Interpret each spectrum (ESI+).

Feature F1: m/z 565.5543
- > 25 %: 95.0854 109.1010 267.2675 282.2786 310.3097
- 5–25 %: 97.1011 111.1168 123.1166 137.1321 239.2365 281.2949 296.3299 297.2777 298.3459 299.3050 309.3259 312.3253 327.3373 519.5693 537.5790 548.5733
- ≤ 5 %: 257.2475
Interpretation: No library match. No formula scored well. Fragments with one fitting formula: 109.1010 C8H13+, 97.1011 C7H13+, 95.0854 C7H11+. Observed at 64.9 min.

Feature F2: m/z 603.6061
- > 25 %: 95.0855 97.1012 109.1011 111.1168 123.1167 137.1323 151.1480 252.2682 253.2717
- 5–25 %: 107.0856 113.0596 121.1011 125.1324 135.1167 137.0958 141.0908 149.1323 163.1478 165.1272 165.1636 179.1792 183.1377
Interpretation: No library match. Formula candidates: C41H79O2+ 0.55. Fragments with one fitting formula: 123.1167 C9H15+, 109.1011 C8H13+, 95.0855 C7H11+. Observed at 65.1 min.

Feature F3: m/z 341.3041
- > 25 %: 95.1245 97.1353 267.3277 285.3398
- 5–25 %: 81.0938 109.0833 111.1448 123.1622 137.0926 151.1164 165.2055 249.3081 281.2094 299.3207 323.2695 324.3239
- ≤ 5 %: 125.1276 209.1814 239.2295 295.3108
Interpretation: The ion is C21H41O3+. A better scan would help confirm this. Some main peaks are unassigned, so the spectrum may be mixed. Observed at 65.0 min.

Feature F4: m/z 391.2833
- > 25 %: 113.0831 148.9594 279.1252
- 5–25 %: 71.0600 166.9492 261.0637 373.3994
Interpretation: Tentative composition C24H39O4+. A better scan would help confirm this. Some main peaks are unassigned, so the spectrum may be mixed. Observed at 64.6 min.

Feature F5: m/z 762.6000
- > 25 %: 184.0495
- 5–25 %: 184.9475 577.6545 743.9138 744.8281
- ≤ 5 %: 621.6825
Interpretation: A weak lead: PC 34:0, C42H84NO8P, [M+H]+. A better scan would help confirm this. Confidence 0.64. Observed at 64.8 min.

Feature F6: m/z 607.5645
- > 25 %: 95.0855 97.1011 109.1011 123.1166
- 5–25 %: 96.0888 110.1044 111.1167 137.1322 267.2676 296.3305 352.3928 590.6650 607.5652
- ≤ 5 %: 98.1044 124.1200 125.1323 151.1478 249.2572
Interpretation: The ion is C39H75O4+. Likely class: Glycerolipids. Confidence 1.00. Observed at 64.8 min.

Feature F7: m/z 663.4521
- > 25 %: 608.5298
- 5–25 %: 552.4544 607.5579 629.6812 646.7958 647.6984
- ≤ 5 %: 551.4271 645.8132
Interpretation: The ion is C42H64O4P+. A better scan would help confirm this. Some main peaks are unassigned, so the spectrum may be mixed. Observed at 64.7 min.

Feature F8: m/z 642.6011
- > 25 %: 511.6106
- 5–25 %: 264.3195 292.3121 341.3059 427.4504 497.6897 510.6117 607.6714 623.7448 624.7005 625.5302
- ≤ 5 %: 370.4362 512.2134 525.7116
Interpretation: Tentative composition C39H80NO5+. Some main peaks are unassigned, so the spectrum may be mixed. Observed at 64.8 min.

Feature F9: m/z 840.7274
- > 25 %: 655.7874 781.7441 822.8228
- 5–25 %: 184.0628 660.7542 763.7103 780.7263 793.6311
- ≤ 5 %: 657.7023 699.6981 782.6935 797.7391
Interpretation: Tentative composition C50H98NO8+. This ion alone may not settle the call. Some main peaks are unassigned, so the spectrum may be mixed. Observed at 64.9 min.

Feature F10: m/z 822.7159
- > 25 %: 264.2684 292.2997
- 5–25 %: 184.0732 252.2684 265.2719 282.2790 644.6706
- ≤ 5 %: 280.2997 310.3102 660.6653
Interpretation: Assigned ions: 292.2997 C20H38N+, 282.2790 C18H36NO+, 264.2684 C18H34N+, 252.2684 C17H34N+. A weak lead: HexCer 44:1;O2, C50H97NO8, [M+H-H2O]+. Confidence 0.51. Observed at 64.9 min.

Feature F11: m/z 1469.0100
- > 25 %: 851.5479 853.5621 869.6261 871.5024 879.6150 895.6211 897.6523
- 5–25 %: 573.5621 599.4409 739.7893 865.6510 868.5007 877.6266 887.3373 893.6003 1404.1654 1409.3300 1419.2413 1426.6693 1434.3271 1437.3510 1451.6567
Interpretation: Tentative composition C81H146NO17P2+. What was isolated is the M+2 isotope of that ion. Observed at 65.0 min.

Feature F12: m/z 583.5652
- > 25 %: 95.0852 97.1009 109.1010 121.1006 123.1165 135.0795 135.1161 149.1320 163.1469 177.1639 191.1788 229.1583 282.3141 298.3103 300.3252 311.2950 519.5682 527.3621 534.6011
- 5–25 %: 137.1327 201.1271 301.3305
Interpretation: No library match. No formula scored well. Fragments with one fitting formula: 121.1006 C9H13+, 109.1010 C8H13+, 95.0852 C7H11+. Observed at 64.9 min.

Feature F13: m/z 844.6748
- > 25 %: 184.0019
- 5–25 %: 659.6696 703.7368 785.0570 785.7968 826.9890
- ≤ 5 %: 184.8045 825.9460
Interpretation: Tentative composition C48H95NO8P+. A better scan would help confirm this. Observed at 65.0 min.

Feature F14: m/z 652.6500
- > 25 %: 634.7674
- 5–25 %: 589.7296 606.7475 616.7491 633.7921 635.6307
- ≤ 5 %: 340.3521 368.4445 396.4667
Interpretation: Likely inorganic or metal-containing ion. Confidence 0.65. Observed at 65.2 min.

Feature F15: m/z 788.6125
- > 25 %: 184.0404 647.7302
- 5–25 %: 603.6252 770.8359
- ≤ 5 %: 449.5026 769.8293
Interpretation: Tentative composition C44H87NO8P+. A better scan would help confirm this. Observed at 65.2 min.

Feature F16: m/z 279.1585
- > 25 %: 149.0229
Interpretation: Tentatively Dibutyl phthalate, CCCCOC(=O)c1ccccc1C(=O)OCCCC or a related isomer (C16H22O4, [M+H]+). Likely class: Benzene and substituted derivatives. Confidence 0.52. Observed at 65.0 min.
Ranked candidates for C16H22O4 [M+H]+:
- 52% Dibutyl phthalate, CCCCOC(=O)c1ccccc1C(=O)OCCCC
- 7% Diisobutyl phthalate, CC(C)COC(=O)c1ccccc1C(=O)OCC(C)C
- 5% MEHP, CCCCC(CC)COC(=O)c1ccccc1C(=O)O
- 36% not listed

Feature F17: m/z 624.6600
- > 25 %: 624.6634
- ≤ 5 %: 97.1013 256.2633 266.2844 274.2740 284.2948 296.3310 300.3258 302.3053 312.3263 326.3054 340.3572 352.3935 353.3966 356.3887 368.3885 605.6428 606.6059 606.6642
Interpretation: Likely inorganic or metal-containing ion. A better scan would help confirm this. Confidence 0.78. Observed at 64.7 min.

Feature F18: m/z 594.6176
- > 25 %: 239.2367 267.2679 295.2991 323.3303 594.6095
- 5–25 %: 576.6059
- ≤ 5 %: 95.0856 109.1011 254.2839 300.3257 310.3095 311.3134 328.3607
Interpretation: Tentative composition C39H80NO2+. A better scan would help confirm this. Confidence 0.70. Observed at 65.1 min.

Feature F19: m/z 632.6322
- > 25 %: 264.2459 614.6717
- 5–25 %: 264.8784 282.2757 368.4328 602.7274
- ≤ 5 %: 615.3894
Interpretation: The ion is C42H82NO2+. A better scan would help confirm this. Some main peaks are unassigned, so the spectrum may be mixed. Observed at 65.2 min.

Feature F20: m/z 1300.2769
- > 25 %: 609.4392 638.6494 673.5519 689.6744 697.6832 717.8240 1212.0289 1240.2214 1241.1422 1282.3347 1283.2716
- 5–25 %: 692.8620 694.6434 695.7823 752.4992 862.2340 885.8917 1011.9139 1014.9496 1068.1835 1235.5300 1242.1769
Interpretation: Tentative composition C84H167N2O6+. This ion alone may not settle the call. Some main peaks are unassigned, so the spectrum may be mixed. Observed at 65.3 min.

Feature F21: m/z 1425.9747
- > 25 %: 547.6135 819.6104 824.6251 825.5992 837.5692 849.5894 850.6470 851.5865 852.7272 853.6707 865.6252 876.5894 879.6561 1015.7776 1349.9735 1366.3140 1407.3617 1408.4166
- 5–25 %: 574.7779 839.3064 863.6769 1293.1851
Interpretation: Tentative composition C79H143O17P2+. This ion alone may not settle the call. Some main peaks are unassigned, so the spectrum may be mixed. Observed at 65.0 min.

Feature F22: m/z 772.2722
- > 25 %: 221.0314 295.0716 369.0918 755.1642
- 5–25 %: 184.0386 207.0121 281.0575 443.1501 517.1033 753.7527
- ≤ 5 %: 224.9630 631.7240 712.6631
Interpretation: Likely siloxane background ion. A better scan would help confirm this. Confidence 0.93. Observed at 64.7 min.

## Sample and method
Species: Homo sapiens
Mass spectrometer: LTQ Orbitrap Velos
Treatment: icMERS-CoV infection
Time: 48 h
Material: primary lung fibroblasts
Method: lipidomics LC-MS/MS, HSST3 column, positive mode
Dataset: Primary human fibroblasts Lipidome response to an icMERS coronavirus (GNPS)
